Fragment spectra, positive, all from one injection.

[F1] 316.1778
91.055 (100, C7H7+), 85.029 (76, C4H5O2+), 277.088 (65), 137.060 (59, C8H9O2+ (C7H17NO4 lost)), 259.078 (50), 149.060 (45, C9H9O2+ (C6H17NO4 lost)), 316.179 (39, precursor), 155.071 (36, C8H11O3+ (C7H15NO3 lost)), 221.046 (32), 109.065 (25, C7H9O+), 144.103 (23, C7H14NO2+ (C8H12O4 lost)), 142.019 (23), 203.034 (22), 130.051 (22, C5H8NO3+ (C10H18O3 lost))
Ion C15H26NO6+, likely [M+H]+ of C15H25NO6; structure open. Confidence 0.72. Eluted at 108 s.

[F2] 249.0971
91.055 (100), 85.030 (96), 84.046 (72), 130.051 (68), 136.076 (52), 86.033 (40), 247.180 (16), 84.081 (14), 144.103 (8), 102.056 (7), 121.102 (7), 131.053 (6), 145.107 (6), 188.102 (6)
Tentative composition C13H14NO4+. The selected precursor is its M+1 isotope peak. Confidence 0.70. Eluted at 114 s.

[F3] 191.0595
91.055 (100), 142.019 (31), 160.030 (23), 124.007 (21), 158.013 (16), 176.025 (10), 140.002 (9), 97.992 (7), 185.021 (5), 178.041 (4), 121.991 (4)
Candidate ion formulas, none certain: C8H12KN2O+, score 0.20. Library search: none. Eluted at 117 s.

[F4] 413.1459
136.063 (100), 162.042 (65, C6H4N5O+), 281.102 (39), 277.089 (37), 130.051 (24, C5H8NO3+), 259.079 (15), 91.055 (11, C7H7+), 278.090 (7), 84.047 (5), 163.043 (5), 137.066 (5), 147.077 (5, C5H11N2O3+), 120.066 (5, C4H10NO3+), 142.019 (5)
Likely N6-Threonylcarbamoyladenosine, CC(O)C(NC(=O)Nc1ncnc2c1ncn2C1OC(CO)C(O)C1O)C(=O)O (C15H20N6O8, [M+H]+). Likely class: Purine nucleosides. Confidence 0.79. Eluted at 120 s.
Candidates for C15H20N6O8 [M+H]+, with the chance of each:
N6-Threonylcarbamoyladenosine, CC(O)C(NC(=O)Nc1ncnc2c1ncn2C1OC(CO)C(O)C1O)C(=O)O, p=0.79
something else, p=0.21

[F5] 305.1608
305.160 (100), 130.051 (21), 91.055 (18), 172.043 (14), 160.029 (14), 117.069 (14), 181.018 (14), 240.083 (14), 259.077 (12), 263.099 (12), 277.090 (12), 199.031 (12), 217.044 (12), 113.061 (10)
Tentative composition C12H26NaO7+. Another ion of the same compound would help confirm this. Eluted at 121 s.

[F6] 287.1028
287.103 (100, precursor), 270.075 (28, C13H13NNaO4+ (NH3 lost)), 151.050 (28), 199.029 (22), 181.018 (21), 152.032 (20, C5H7NNaO3+ (C8H9NO lost)), 123.054 (20), 130.049 (19), 165.996 (17), 169.059 (17), 217.039 (15), 163.007 (14), 159.043 (11), 91.053 (11)
Tentative composition C13H16N2NaO4+. Another ion of the same compound would help confirm this. Confidence 0.73. Eluted at 121 s.

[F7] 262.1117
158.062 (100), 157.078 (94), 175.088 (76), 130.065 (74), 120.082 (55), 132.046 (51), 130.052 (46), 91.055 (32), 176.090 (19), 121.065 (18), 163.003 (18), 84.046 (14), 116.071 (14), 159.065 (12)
Low-mass fragments fit 116.071 C5H10NO2+, 84.046 C4H6NO+. Formula: undetermined. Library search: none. Eluted at 130 s.

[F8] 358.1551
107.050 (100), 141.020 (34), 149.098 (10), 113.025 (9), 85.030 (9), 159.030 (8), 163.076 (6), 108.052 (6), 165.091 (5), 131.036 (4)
Low-mass fragments fit 113.025 C5H5O3+, 85.030 C4H5O2+. Formula: undetermined. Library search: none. Eluted at 144 s.

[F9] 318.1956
139.076 (100, C8H11O2+ (C7H17NO4 lost)), 102.092 (90, C5H12NO+), 85.030 (81, C4H5O2+), 157.088 (69, C8H13O3+ (C7H15NO3 lost)), 318.195 (54, precursor), 185.063 (40), 120.083 (30), 111.081 (29, C7H11O+), 129.071 (24, C10H9+ (C5H19NO6 lost)), 141.071 (22, C11H9+ (C4H19NO6 lost)), 143.049 (22, C10H7O+ (C5H21NO5 lost)), 123.117 (22, C9H15+ (C6H13NO6 lost)), 83.086 (21, C6H11+), 157.066 (19, C11H9O+ (C4H19NO5 lost))
Tentative composition C15H28NO6+. Another ion of the same compound would help confirm this. Confidence 0.63. Eluted at 145 s.

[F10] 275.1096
116.072 (100, C5H10NO2+ (C6H9NO2S lost)), 172.114 (77, C9H18NS+ (C2HNO4 lost)), 105.071 (71, C8H9+ (C3H10N2O4S lost)), 91.056 (44), 151.076 (35, C9H11O2+ (C2H8N2O2S lost)), 104.055 (33, C4H10NS+ (C7H9NO4 lost)), 234.953 (29), 70.067 (25, C4H8N+), 133.066 (24, C9H9O+ (C2H10N2O3S lost)), 227.106 (20), 218.119 (17), 124.089 (16), 179.074 (12, C7H15O3S+ (C4H4N2O lost)), 109.067 (11)
Tentative composition C11H19N2O4S+. This scan alone may not settle the call. Confidence 0.58. Eluted at 151 s.
Candidates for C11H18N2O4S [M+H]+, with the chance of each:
CSCCC(NC=O)C(=O)N1CCCC1C(=O)O (in silico), p=0.12
something else, p=0.88

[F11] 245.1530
130.051 (100, C5H8NO3+ (C6H13NO lost)), 84.046 (48, C4H6NO+ (C7H15NO3 lost)), 227.088 (16), 147.078 (11, C5H11N2O3+ (C6H10O lost)), 129.068 (8, C5H9N2O2+ (C6H12O2 lost)), 101.073 (5), 83.063 (5), 116.107 (4, C6H14NO+ (C5H7NO3 lost))
[M+H]+ of C11H20N2O4; probably hexanoylglutamine, CCCCCC(=O)NC(CCC(N)=O)C(=O)O or a near isomer. Likely class: Carboxylic acids and derivatives. Confidence 0.82. Eluted at 153 s.
Candidates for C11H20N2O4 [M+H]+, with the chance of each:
hexanoylglutamine, CCCCCC(=O)NC(CCC(N)=O)C(=O)O, p=0.42
isocaproylglutamine, CC(C)CCC(=O)NC(CCC(N)=O)C(=O)O, p=0.09
something else, p=0.49

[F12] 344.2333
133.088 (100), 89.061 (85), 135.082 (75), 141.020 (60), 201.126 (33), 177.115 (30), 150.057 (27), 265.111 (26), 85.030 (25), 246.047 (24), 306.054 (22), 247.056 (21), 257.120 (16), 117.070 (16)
Low-mass fragments fit 89.061 C4H9O2+, 85.030 C4H5O2+. Often a marker: 89.061 (polyethylene glycol unit); isomers are possible. Formula: undetermined. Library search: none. Eluted at 153 s.

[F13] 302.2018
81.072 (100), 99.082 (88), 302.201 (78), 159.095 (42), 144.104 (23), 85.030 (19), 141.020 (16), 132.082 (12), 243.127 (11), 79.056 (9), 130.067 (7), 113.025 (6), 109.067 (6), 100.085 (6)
Losses from the precursor: C3H9N to 243.127. Low-mass fragments fit 99.082 C6H11O+, 85.030 C4H5O2+, 81.072 C6H9+. Formula: undetermined. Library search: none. Eluted at 165 s.

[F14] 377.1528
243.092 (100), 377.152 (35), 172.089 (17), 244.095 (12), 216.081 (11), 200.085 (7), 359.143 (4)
Candidate ion formulas, none certain: C19H25N2O4S+, score 0.51. Top candidate: [M+H]+ of C19H24N2O4S. Assuming C19H25N2O4S+: assigned ions: 359.143 C19H23N2O3S+, 243.092 C17H11N2+, 216.081 C16H10N+. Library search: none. Eluted at 167 s.

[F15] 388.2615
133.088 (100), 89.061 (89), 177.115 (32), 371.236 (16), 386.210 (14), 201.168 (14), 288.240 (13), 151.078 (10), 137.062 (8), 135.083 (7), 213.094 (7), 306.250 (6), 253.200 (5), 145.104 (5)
Losses from the precursor: NH3 to 371.236. Low-mass fragments fit 89.061 C4H9O2+. Often a marker: 89.061 (polyethylene glycol unit); isomers are possible. Formula: undetermined. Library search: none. Eluted at 167 s.

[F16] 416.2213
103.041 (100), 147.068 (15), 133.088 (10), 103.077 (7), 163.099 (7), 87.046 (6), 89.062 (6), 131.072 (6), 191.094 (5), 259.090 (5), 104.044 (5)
Low-mass fragments fit 103.077 C5H11O2+, 87.046 C4H7O2+. Formula: undetermined. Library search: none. Eluted at 172 s.

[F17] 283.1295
109.067 (100, C7H9O+ (C6H10N2O4 lost)), 130.052 (38), 137.062 (22, C8H9O2+ (C5H10N2O3 lost)), 223.974 (19), 225.972 (18), 117.060 (14), 143.076 (11), 154.089 (10), 84.046 (9, C4H6NO+ (C9H13NO4 lost)), 110.070 (6), 217.079 (6), 267.986 (5), 235.088 (5), 169.056 (5)
Ion C13H19N2O5+, likely [M+H]+ of C13H18N2O5; structure open. Likely class: Carboxylic acids and derivatives. This scan alone may not settle the call. Confidence 0.84. Eluted at 175 s.

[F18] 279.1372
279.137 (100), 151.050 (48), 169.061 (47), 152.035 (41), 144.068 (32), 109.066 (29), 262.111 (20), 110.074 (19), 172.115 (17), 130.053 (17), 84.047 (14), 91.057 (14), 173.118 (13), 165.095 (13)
Losses from the precursor: NH3 to 262.111. Candidate ion formulas, none certain: C11H23N2O4S+, score 0.61. Assuming C11H23N2O4S+: fragments: 262.111 C11H20NO4S+, 173.118 C9H17O3+, 172.115 C9H18NS+, 165.095 C7H17O2S+, 152.035 C7H6NO3+, 151.050 C7H7N2O2+, 109.066 C7H9O+, 91.057 C4H11S+. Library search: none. Eluted at 177 s.

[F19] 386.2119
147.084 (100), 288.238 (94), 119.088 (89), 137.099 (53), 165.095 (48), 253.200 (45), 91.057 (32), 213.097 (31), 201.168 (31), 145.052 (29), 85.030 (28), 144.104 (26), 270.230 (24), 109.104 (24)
Losses from the precursor: H3PO4 to 288.238. Low-mass fragments fit 85.030 C4H5O2+. Candidate ion formulas, none certain: C18H32N3O4S+, score 0.15. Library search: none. Eluted at 190 s.

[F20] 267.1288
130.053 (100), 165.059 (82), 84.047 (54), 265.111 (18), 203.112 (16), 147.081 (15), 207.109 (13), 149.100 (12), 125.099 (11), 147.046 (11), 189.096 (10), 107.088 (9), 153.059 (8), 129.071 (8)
Losses from the precursor: C2H4O2 to 207.109, CH2O2 + H2O to 203.112. Formula: undetermined. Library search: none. Eluted at 210 s.

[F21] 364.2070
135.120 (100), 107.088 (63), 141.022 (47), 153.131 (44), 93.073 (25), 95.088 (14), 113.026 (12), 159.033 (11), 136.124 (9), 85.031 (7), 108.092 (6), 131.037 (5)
Tentative composition C18H31NNaO5+. Another ion of the same compound would help confirm this. Some main peaks are unassigned, so the spectrum may be mixed. Eluted at 211 s.

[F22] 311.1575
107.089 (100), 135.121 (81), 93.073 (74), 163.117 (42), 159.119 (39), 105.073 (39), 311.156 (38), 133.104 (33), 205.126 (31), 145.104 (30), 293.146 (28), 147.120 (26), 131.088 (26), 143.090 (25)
Tentative composition C13H24N2NaO5+. Another ion of the same compound would help confirm this. Some main peaks are unassigned, so the spectrum may be mixed. Eluted at 211 s.

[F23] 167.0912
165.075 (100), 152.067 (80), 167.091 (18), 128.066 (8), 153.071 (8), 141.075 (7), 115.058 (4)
Candidate ion formulas, none certain: C6H15O5+, score 0.52. Top candidate: [M+H]+ of C6H14O5. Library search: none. Eluted at 238 s.

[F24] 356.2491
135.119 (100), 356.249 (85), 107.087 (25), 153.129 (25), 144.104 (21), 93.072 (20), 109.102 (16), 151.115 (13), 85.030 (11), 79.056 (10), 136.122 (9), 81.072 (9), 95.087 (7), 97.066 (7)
Low-mass fragments fit 153.129 C10H17O+, 135.119 C10H15+, 109.102 C8H13+, 107.087 C8H11+, 95.087 C7H11+, 93.072 C7H9+, 85.030 C4H5O2+, 79.056 C6H7+. Formula: undetermined. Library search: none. Eluted at 260 s.

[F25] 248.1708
135.119 (100, C10H15+ (C2H11NO2S lost)), 153.129 (45, C10H17O+ (C2H9NOS lost)), 107.086 (30, C8H11+ (C4H15NO2S lost)), 97.066 (26, C6H9O+ (C6H17NOS lost)), 93.071 (24, C7H9+ (C5H17NO2S lost)), 69.072 (24, C5H9+ (C7H17NO2S lost)), 109.102 (18, C8H13+ (C4H13NO2S lost)), 95.087 (15, C7H11+ (C5H15NO2S lost)), 111.081 (13, C7H11O+ (C5H15NOS lost)), 111.117 (12, C8H15+ (C4H11NO2S lost)), 83.087 (12, C6H11+ (C6H15NO2S lost)), 171.140 (11, C10H19O2+ (C2H7NS lost)), 81.071 (9, C6H9+ (C6H17NO2S lost)), 231.143 (8, C12H23O2S+ (NH3 lost))
Tentative composition C12H26NO2S+. This scan alone may not settle the call. Confidence 0.80. Eluted at 262 s.

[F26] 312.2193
85.029 (100, C4H5O2+), 312.218 (15, precursor), 253.145 (14, C14H21O4+ (C3H9N lost)), 144.102 (12, C7H14NO2+ (C10H16O2 lost)), 81.071 (5, C6H9+), 151.112 (5, C10H15O+ (C7H15NO3 lost)), 86.033 (5), 95.050 (4, C6H7O+), 123.117 (4, C9H15+ (C8H15NO4 lost))
Tentatively the lipid CAR 10:2 (C17H29NO4, [M+H]+). Confidence 0.51. Eluted at 265 s.

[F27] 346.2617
85.029 (100, C4H5O2+), 346.261 (93, precursor), 145.050 (25, C6H9O4+), 144.103 (19, C7H14NO2+), 269.177 (13, C15H25O4+ (C3H11NO lost)), 167.144 (11, C11H19O+ (C7H17NO4 lost)), 149.133 (10, C11H17+ (C7H19NO5 lost)), 123.118 (4, C9H15+), 204.121 (4, C9H18NO4+ (C9H18O lost))
Probably CAR 11:0;O, C18H35NO5, as [M+H]+. Confidence 0.80. Eluted at 265 s.

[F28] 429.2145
217.159 (100, C15H21O+), 163.112 (59, C11H15O+), 175.112 (58, C12H15O+), 121.065 (23, C8H9O+), 218.163 (22), 176.115 (9), 164.116 (7), 161.097 (5, C11H13O+), 189.127 (5, C13H17O+)
Ion C21H33O9+, likely [M+H]+ of C21H32O9; structure open. Confidence 0.86. Eluted at 269 s.

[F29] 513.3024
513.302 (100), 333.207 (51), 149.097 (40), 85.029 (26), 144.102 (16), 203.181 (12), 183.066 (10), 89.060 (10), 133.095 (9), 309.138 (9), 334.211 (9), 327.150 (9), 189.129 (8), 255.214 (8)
Low-mass fragments fit 133.095 C5H13N2O2+, 89.060 C4H9O2+, 85.029 C4H5O2+. Often a marker: 89.060 (polyethylene glycol unit); isomers are possible. Formula: undetermined. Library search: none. Eluted at 269 s.

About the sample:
Organism: Homo sapiens
MS platform: impact
Clinical group: type 1 diabetes
Material: Urine
Method: C18 RP-UHPLC, positive mode, Bruker Maxis Impact
Project: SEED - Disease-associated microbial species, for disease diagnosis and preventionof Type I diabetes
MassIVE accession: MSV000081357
